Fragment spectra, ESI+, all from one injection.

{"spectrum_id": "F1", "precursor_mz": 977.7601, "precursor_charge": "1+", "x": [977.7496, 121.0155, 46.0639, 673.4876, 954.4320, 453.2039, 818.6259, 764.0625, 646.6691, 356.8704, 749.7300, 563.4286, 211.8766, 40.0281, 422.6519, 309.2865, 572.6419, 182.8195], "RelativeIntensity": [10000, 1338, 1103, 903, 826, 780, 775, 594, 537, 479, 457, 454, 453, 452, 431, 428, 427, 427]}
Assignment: Ion formula C63H102NaO6+; adduct and structure open. Another ion of the same compound would help confirm this. Retention 9.9 min.

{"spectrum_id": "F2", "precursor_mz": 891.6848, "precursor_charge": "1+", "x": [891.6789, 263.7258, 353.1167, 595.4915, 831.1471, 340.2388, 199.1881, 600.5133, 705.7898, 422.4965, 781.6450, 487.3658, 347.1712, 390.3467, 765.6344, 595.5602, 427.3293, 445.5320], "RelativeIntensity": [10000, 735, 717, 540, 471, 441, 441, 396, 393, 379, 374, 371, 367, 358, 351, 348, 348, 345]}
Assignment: Ion formula C55H96KO6+; adduct and structure open. Another ion of the same compound would help confirm this. Retention 9.9 min.

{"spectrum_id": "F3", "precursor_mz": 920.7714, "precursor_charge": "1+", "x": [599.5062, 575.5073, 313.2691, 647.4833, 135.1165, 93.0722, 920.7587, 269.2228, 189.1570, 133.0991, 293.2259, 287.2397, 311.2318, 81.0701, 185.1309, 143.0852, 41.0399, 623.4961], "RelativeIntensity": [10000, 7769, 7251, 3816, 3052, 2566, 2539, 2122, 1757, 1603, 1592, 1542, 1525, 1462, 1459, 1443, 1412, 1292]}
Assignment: Ion formula C59H102NO6+; adduct and structure open. Retention 9.9 min.

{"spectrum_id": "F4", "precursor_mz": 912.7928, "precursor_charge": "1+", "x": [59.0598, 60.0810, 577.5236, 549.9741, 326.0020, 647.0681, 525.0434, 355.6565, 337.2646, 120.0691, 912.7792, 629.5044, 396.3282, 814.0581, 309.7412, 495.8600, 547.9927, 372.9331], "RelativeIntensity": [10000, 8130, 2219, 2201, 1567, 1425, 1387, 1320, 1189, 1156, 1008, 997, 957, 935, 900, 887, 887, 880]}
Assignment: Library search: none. Formula: undetermined. Retention 9.9 min.

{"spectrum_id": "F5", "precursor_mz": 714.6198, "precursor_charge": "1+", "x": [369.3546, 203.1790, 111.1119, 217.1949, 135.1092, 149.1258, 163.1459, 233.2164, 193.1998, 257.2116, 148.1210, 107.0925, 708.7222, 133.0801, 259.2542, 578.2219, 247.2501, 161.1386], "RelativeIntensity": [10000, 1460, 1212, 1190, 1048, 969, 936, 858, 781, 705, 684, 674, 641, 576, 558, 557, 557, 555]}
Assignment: Ion formula C49H80NO2+; adduct and structure open. Retention 10.0 min.

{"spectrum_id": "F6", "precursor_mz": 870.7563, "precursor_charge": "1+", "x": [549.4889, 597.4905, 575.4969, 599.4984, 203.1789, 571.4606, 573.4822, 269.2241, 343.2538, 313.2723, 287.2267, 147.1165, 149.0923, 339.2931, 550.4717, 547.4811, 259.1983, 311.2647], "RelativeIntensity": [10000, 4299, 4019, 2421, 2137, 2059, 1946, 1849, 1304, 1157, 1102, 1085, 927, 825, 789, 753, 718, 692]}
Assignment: Ion formula C55H100NO6+; adduct and structure open. Retention 10.0 min.

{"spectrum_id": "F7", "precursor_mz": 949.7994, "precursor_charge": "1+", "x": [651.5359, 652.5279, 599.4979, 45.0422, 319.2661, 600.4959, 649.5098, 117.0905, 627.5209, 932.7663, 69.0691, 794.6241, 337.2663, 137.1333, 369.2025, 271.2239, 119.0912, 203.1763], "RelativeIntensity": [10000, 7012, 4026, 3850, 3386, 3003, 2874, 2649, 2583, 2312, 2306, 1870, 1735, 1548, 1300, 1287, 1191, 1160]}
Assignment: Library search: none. Formula: undetermined. Retention 10.0 min.

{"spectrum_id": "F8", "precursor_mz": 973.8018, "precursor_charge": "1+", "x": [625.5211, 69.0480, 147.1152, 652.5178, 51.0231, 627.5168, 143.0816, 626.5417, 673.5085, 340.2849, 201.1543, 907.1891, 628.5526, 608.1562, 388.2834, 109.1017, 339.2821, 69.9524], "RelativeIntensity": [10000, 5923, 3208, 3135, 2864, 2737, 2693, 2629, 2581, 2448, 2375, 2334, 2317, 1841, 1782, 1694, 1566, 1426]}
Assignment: Best ion formula, uncertain: C63H106NO6+. The selected precursor is its M+1 isotope peak. Retention 10.1 min.

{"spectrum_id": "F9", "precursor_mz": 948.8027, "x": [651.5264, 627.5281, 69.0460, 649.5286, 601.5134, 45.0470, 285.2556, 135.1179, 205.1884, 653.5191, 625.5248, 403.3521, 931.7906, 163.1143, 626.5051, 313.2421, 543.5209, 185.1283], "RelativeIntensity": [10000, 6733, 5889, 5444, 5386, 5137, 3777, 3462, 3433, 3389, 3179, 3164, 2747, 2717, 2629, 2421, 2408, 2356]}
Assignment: Best ion formula, uncertain: C61H106NO6+. Retention 10.1 min.

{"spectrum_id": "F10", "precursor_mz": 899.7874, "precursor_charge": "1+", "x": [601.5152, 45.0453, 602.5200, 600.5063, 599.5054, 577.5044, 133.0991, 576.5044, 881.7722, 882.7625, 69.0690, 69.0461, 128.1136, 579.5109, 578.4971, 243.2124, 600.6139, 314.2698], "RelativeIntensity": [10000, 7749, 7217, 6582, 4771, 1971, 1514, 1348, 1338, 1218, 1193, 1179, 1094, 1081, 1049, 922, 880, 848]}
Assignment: Best ion formula, uncertain: C57H104NO6+. The selected precursor is its M+1 isotope peak. Retention 10.1 min.

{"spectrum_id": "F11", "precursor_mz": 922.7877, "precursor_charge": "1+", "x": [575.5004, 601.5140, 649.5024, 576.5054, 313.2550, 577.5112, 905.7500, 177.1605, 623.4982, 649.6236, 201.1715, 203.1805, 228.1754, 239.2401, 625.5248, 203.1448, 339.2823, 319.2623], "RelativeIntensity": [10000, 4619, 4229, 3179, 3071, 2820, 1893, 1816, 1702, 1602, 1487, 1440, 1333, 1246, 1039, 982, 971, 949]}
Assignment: Ion formula C59H104NO6+; adduct and structure open. Retention 10.2 min.

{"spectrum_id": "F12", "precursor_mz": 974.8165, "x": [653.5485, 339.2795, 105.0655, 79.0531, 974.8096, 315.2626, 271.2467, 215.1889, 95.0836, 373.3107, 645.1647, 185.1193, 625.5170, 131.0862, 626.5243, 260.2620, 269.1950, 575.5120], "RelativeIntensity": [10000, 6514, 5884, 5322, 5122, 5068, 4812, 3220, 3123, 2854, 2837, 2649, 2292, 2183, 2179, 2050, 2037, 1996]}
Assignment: Ion formula C63H108NO6+; adduct and structure open. Retention 10.2 min.

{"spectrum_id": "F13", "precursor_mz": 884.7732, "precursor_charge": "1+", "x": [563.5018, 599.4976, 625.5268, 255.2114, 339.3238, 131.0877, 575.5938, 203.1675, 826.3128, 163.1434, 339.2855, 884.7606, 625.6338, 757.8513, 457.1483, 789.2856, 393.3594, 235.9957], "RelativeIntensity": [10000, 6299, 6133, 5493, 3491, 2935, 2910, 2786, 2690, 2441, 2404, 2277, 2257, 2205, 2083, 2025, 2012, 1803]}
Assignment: Best ion formula, uncertain: C56H102NO6+. Retention 10.2 min.

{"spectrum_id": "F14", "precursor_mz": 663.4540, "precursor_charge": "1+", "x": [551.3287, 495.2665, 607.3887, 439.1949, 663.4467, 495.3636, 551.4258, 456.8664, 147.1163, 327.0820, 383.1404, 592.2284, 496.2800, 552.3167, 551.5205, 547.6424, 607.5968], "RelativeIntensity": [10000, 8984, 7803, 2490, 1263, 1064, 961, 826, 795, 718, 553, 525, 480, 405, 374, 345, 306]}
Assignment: [M+H]+ of C42H63O4P, probably Tris(2,4-di-tert-butylphenyl)phosphate, CC(C)(C)c1ccc(OP(=O)(Oc2ccc(C(C)(C)C)cc2C(C)(C)C)Oc2ccc(C(C)(C)C)cc2C(C)(C)C)c(C(C)(C)C)c1. Class: Organic phosphoric acids and derivatives. Confidence 0.77. Retention 10.3 min.
Peak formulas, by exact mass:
147.1163 = C11H15+
383.1404 = C22H24O4P+
551.3287 = C34H48O4P+
607.3887 = C38H56O4P+ loss of C4H8
663.4467 = C42H64O4P+ precursor
Possible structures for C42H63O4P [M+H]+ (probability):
Tris(2,4-di-tert-butylphenyl)phosphate, CC(C)(C)c1ccc(OP(=O)(Oc2ccc(C(C)(C)C)cc2C(C)(C)C)Oc2ccc(C(C)(C)C)cc2C(C)(C)C)c(C(C)(C)C)c1, p=0.77
tris(3,5-ditert-butylphenyl) phosphate, CC(C)(C)c1cc(OP(=O)(Oc2cc(C(C)(C)C)cc(C(C)(C)C)c2)Oc2cc(C(C)(C)C)cc(C(C)(C)C)c2)cc(C(C)(C)C)c1, p=0.04
something else, p=0.19

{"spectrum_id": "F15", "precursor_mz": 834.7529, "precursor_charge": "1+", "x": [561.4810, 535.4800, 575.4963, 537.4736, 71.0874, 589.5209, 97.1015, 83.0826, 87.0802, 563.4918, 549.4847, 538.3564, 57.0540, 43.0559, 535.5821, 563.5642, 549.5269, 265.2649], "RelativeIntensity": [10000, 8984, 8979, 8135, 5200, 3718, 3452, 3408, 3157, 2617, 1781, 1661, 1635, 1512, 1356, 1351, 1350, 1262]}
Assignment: Ion formula C52H100NO6+; adduct and structure open. Retention 10.3 min.

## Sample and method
Organism: Rattus norvegicus
Treatment: whole grain + resistant starch
Method: lipidomics CSH MS/MS positive
Group: pooled sample per diet group
Material: plasma
Title: Metabolomics Workbench ST000343 - GNPS - Modification of metabolites by gut microbiota in response to diet
